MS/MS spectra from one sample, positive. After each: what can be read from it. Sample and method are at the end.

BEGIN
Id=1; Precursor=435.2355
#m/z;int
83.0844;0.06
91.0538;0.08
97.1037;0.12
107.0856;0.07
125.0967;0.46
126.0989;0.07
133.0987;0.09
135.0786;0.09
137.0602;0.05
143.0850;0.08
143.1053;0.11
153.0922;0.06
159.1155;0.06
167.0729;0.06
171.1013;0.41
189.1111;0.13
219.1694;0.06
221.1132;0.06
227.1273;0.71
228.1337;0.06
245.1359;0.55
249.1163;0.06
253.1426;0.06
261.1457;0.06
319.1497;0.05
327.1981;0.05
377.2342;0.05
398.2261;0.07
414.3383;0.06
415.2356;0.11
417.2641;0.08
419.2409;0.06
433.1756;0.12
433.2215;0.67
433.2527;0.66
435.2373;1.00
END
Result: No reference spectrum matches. Formula: undetermined. Low-mass fragments fit 171.1013 C9H15O3+, 143.0850 C11H11+, 107.0856 C8H11+, 91.0538 C7H7+. Elutes at 5.4 min.

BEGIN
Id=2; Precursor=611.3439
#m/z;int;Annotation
108.0824;0.06;
126.0910;0.04;C7H12NO+
148.0762;0.02;
150.0912;0.36;C9H12NO+
151.0931;0.04;
166.0860;0.06;C9H12NO2+
168.1012;1.00;C9H14NO2+
169.1050;0.11;
180.1013;0.02;
233.1641;0.05;C14H21N2O+
275.1749;0.40;C16H23N2O2+
276.1767;0.07;
277.1620;0.02;
293.1858;0.71;C16H25N2O3+
294.1882;0.13;
609.3263;0.06;
611.3461;0.07;precursor
END
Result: Likely formula C33H46N4O7 ([M+H]+, ion C33H47N4O7+). Likely class: Tetrapyrroles and derivatives. Confidence 0.84. Elutes at 5.3 min.

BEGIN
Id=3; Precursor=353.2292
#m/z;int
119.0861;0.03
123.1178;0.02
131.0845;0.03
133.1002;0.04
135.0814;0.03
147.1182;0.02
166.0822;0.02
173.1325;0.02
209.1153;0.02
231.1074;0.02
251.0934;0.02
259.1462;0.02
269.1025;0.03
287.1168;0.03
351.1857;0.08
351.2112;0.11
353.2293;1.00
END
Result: The ion is C18H34NaO5+. A better scan would help confirm this. Elutes at 5.2 min.

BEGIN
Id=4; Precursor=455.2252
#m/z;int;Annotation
83.0875;0.01;
95.0878;0.01;
97.1009;0.01;C7H13+
107.0838;0.01;
125.0977;0.05;
131.0855;0.01;C10H11+
135.1126;0.01;
137.0584;0.01;
140.0686;0.01;
153.0880;0.01;C7H14NaO2+
159.1182;0.01;
171.1016;0.07;C9H15O3+
180.1027;0.01;
189.1096;0.03;
190.1183;0.01;
199.1462;0.01;
210.1074;0.01;
211.0929;0.18;C9H16NaO4+
212.0940;0.02;
225.1122;0.01;C12H17O4+
227.1302;0.01;
245.0729;0.01;
245.1393;0.08;
246.1462;0.01;
267.1199;0.17;C12H20NaO5+ loss of C9H16O4
268.1237;0.02;
271.1025;0.01;C9H19O9+ loss of C12H17Na
285.1327;0.01;C14H21O6+ loss of C7H15NaO3
289.1789;0.01;C18H25O3+ loss of C3H11NaO6
383.1764;0.01;
437.2242;0.01;
452.2692;0.03;
453.2083;0.03;
453.2463;0.03;
453.2814;0.04;
455.2247;1.00;precursor
END
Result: Ion formula probably C21H36NaO9+. Elutes at 5.4 min.

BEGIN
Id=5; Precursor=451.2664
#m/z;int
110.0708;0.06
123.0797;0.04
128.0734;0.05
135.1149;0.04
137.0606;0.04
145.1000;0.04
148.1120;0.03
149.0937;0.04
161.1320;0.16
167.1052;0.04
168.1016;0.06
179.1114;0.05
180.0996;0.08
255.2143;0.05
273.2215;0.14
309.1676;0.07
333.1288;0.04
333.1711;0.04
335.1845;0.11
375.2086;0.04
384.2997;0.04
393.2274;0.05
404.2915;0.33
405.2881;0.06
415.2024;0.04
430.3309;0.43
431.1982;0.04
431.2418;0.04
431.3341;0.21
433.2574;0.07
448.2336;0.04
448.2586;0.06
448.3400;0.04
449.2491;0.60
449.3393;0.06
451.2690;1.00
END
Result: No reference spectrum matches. Formula: undetermined. Low-mass fragments fit 161.1320 C12H17+, 148.1120 C10H14N+, 110.0708 C5H8N3+. Elutes at 5.0 min.

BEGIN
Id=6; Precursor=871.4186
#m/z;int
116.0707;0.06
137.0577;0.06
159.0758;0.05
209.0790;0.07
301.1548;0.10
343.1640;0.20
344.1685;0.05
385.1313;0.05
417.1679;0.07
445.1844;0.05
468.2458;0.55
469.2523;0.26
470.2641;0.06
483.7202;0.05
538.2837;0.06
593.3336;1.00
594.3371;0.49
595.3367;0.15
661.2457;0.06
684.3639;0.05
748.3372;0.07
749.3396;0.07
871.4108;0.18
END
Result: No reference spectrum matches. Formula: undetermined. Low-mass fragments fit 159.0758 C6H11N2O3+, 116.0707 C5H10NO2+. Elutes at 4.9 min.

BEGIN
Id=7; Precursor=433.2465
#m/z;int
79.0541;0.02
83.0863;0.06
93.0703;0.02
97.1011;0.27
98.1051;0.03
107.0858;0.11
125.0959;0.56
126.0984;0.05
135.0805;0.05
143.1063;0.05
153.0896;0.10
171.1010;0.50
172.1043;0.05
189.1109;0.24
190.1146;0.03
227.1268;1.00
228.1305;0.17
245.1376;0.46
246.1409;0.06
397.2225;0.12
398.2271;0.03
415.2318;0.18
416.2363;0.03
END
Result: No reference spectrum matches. Formula: undetermined. Low-mass fragments fit 143.1063 C8H15O2+, 135.0805 C9H11O+, 125.0959 C8H13O+, 107.0858 C8H11+, 97.1011 C7H13+. Elutes at 5.4 min.

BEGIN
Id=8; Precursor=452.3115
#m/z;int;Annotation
95.0610;0.02;
110.0707;0.09;C5H8N3+
309.1669;0.02;
373.2902;0.02;
379.2966;0.04;
388.2954;0.09;C23H38N3O2+ loss of CH2O2 + H2O
389.2991;0.02;
391.2963;0.07;C23H39N2O3+ loss of CH3NO2
392.3008;0.06;
406.3066;0.94;C23H40N3O3+ loss of CH2O2
407.3055;0.25;
408.3183;0.12;
409.3207;0.02;
433.2510;0.03;
449.2515;0.09;
450.2098;0.02;
450.2573;0.05;
452.3116;1.00;precursor
END
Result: Likely formula C24H41N3O5 ([M+H]+, ion C24H42N3O5+). Confidence 0.77. Elutes at 5.3 min.
Chance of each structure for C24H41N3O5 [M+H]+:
17% O=C(O)CCCCCCCCCCCCCCCCC(=O)NC(Cc1cnc[nH]1)C(=O)O (in silico)
83% none of these

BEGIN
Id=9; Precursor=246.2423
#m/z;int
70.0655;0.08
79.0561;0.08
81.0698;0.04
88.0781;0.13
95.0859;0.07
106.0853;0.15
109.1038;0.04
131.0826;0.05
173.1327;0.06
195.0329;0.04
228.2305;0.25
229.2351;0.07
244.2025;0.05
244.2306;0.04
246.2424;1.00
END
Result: Ion formula probably C14H32NO2+. Elutes at 5.1 min.

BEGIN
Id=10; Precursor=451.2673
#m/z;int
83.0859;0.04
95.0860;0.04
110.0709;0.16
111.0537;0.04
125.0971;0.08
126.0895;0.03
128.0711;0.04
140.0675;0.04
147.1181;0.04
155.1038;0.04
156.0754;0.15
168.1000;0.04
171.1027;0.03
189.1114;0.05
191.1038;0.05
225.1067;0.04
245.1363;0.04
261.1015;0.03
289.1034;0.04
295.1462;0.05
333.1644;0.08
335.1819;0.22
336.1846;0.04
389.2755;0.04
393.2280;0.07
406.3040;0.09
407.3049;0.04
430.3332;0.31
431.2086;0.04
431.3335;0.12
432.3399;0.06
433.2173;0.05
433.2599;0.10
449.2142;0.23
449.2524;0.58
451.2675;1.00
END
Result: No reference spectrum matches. Formula: undetermined. Low-mass fragments fit 128.0711 C6H10NO2+, 110.0709 C5H8N3+, 95.0860 C7H11+, 83.0859 C6H11+. Elutes at 4.9 min.

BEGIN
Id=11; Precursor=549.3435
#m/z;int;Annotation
299.1754;0.45;C18H23N2O2+
300.1825;1.00;C18H24N2O2+•
301.1863;0.18;
302.1893;0.02;
424.2585;0.10;C25H34N3O3+ loss of C7H11NO
425.2661;0.18;C25H35N3O3+•
426.2706;0.05;
549.3431;0.25;precursor
END
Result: Likely formula C32H44N4O4 ([M+H]+, ion C32H45N4O4+). Likely class: Tetrapyrroles and derivatives. A better scan would help confirm this. Confidence 0.87. Elutes at 5.2 min.

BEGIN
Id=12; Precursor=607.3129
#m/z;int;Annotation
124.0753;0.07;C7H10NO+
164.0693;0.03;
168.0999;0.04;
180.1016;1.00;C10H14NO2+
181.1047;0.10;
182.0820;0.07;
287.1372;0.05;
303.1705;0.45;C17H23N2O3+
304.1728;0.07;
315.1346;0.02;
358.1891;0.04;
359.1976;0.06;
482.2260;0.12;C26H32N3O6+ loss of C7H11NO
484.2484;0.05;C31H34NO4+ loss of C2H9N3O3
484.2805;0.10;C27H38N3O5+ loss of C6H5NO2
485.2433;0.02;
485.2840;0.02;
605.1955;0.03;
605.2934;0.04;
605.3315;0.04;
607.3098;0.06;precursor
END
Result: Likely formula C33H42N4O7 ([M+H]+, ion C33H43N4O7+). Likely class: Tetrapyrroles and derivatives. Confidence 0.86. Elutes at 5.0 min.

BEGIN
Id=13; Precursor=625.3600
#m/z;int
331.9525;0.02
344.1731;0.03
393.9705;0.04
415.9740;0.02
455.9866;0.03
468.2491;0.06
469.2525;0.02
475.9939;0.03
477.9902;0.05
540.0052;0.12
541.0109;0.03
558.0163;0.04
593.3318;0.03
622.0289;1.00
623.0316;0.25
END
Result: Ion formula probably C34H49N4O7+. A better scan would help confirm this. Much of the strong signal is not assigned to this ion. Elutes at 4.8 min.

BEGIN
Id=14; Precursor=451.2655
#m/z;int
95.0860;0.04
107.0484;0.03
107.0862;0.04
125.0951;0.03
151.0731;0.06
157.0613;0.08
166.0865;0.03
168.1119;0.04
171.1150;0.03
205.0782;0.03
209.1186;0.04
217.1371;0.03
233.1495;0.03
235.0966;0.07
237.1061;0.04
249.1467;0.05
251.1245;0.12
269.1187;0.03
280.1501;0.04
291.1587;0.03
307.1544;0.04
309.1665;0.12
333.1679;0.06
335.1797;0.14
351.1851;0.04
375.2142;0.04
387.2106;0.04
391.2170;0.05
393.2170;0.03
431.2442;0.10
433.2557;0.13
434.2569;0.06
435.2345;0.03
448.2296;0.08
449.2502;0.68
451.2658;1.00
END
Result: Ion formula probably C23H40NaO7+. A better scan would help confirm this. Elutes at 5.3 min.

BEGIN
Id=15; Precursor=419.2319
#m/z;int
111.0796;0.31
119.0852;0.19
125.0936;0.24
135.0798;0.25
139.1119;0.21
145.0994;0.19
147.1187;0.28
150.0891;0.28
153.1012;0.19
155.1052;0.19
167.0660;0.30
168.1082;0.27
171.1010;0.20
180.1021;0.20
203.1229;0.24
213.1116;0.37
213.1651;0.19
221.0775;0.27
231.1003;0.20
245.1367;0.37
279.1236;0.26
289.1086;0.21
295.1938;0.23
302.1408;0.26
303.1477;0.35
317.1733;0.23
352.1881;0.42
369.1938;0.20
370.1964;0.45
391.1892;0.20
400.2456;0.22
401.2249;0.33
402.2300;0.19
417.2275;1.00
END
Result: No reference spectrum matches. Formula: undetermined. Low-mass fragments fit 139.1119 C9H15O+, 119.0852 C9H11+. Elutes at 5.3 min.

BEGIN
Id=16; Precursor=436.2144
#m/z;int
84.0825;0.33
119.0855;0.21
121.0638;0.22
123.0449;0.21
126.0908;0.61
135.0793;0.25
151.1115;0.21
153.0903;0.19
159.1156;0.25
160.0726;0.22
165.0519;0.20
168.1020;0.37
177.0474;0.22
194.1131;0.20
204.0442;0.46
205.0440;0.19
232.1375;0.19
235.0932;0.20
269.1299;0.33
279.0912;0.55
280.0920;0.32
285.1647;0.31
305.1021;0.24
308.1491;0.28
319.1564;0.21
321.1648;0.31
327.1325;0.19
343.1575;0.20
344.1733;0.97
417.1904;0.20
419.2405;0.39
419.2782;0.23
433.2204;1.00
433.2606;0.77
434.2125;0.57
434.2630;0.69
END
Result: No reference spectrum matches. Formula: undetermined. Low-mass fragments fit 168.1020 C9H14NO2+, 151.1115 C10H15O+, 119.0855 C9H11+. Elutes at 4.9 min.

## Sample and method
Source: Homo sapiens
Mass spectrometer: maXis
Preparation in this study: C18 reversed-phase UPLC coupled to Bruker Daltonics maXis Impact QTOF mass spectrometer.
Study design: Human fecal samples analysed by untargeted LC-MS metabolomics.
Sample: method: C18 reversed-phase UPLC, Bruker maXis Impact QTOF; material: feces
Study: ONR - Human- QTOF
Repository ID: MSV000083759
